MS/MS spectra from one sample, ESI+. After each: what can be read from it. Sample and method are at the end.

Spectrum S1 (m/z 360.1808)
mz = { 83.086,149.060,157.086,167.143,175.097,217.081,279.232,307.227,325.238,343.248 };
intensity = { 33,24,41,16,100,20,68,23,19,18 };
annotation = ["C6H11+","C9H9O2+","C8H13O3+","C11H19O+ loss of C9H7NO4","C8H15O4+ loss of C12H11NO","","","","",""]
Annotation: Ion formula C20H26NO5+; adduct and structure open. A better scan would help confirm this. tR 5.2 min.

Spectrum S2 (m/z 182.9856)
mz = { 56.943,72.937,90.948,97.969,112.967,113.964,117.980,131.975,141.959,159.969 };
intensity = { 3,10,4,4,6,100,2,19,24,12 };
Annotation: Likely inorganic or metal-containing ion. tR 5.3 min.

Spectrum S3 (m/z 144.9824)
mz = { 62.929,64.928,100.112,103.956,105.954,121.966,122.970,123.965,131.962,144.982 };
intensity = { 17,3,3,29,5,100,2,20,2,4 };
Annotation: Likely inorganic or metal-containing ion. tR 5.3 min.

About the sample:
Species: Homo sapiens
Instrument: Q Exactive
Study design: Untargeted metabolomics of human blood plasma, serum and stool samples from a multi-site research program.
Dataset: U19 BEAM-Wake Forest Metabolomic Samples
